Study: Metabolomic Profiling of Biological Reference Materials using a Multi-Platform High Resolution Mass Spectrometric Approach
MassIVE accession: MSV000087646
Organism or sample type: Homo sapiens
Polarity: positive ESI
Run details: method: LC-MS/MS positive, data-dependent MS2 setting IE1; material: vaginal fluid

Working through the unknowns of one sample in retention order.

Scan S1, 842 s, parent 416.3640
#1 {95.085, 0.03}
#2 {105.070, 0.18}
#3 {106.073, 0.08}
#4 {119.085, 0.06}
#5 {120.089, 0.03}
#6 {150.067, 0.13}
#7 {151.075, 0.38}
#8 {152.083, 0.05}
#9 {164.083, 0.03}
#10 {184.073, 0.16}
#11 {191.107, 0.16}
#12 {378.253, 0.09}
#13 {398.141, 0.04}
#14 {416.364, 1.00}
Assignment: Small ions: 119.085 C9H11+, 105.070 C8H9+, 95.085 C7H11+. Formula: undetermined. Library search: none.

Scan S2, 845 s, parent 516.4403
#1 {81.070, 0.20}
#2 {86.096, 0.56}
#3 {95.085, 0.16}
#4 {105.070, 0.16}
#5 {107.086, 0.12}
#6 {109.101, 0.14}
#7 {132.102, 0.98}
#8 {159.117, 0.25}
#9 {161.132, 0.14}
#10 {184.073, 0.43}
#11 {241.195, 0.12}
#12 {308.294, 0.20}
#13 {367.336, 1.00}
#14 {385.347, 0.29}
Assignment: Ranked ion formulas (unconfirmed): C33H58NO3+ 0.85. If right, neutral C33H57NO3, [M+H]+. If C33H58NO3+: assigned ions: 385.347 C27H45O+, 367.336 C27H43+, 308.294 C20H38NO+, 241.195 C18H25+, 161.132 C12H17+, 159.117 C12H15+, 132.102 C6H14NO2+, 109.101 C8H13+, 107.086 C8H11+, 105.070 C8H9+, 95.085 C7H11+, 86.096 C5H12N+, 81.070 C6H9+. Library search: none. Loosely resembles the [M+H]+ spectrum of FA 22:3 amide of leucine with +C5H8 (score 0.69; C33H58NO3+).

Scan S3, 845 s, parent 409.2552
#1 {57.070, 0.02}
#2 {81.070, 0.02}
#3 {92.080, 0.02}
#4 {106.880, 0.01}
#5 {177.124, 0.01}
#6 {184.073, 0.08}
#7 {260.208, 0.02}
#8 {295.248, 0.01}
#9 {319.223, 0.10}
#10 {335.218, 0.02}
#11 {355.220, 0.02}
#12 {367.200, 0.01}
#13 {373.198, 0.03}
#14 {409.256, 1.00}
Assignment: Small ions: 81.070 C6H9+, 57.070 C4H9+. Formula: undetermined. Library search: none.
